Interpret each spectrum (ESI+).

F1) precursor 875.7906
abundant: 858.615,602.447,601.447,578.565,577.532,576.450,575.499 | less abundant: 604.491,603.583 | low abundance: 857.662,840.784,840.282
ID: Ion formula probably C55H104NO6+. What was isolated is the M+1 isotope of that ion. Eluted at 2066 s.

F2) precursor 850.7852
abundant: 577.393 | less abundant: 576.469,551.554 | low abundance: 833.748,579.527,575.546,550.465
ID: Ion formula probably C53H104NO6+. Much of the strong signal is not assigned to this ion. Eluted at 2083 s.

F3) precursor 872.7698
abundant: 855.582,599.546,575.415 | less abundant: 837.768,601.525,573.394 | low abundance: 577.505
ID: Ion formula probably C55H102NO6+. Much of the strong signal is not assigned to this ion. Eluted at 2037 s.

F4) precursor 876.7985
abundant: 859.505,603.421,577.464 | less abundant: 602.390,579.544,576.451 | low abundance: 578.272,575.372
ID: Ion formula probably C55H106NO6+. This scan alone may not settle the call. Much of the strong signal is not assigned to this ion. Eluted at 2052 s.

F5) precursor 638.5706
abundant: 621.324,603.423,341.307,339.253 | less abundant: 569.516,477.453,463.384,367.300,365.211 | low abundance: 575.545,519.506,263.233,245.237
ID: Ion formula probably C39H76NO5+. Much of the strong signal is not assigned to this ion. Eluted at 2081 s.

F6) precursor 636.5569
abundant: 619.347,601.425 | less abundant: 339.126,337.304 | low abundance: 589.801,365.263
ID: Ion formula probably C39H74NO5+. This scan alone may not settle the call. Much of the strong signal is not assigned to this ion. Eluted at 2056 s.

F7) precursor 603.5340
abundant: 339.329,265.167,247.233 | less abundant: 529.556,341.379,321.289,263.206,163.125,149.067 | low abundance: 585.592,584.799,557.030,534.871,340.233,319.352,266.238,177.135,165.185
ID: Ion formula probably C39H71O4+. This scan alone may not settle the call. Much of the strong signal is not assigned to this ion. Eluted at 2046 s.

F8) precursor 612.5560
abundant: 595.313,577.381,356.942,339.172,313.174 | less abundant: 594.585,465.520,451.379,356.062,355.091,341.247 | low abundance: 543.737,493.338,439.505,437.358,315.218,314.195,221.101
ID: Ion formula probably C37H74NO5+. Much of the strong signal is not assigned to this ion. Eluted at 2091 s.

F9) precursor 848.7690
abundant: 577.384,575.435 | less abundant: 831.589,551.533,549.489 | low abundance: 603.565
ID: Ion formula probably C53H102NO6+. Much of the strong signal is not assigned to this ion. Eluted at 2062 s.

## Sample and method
Organism or sample type: Mus musculus
Mass spectrometer: LTQ-FT Thermo Scientific
Sample metadata: treatment: fasted, normal chow diet; material: hepatocyte lipid droplets; genotype: wild type; method: phospholipid positive mode LC-MS, FT-ICR
Study: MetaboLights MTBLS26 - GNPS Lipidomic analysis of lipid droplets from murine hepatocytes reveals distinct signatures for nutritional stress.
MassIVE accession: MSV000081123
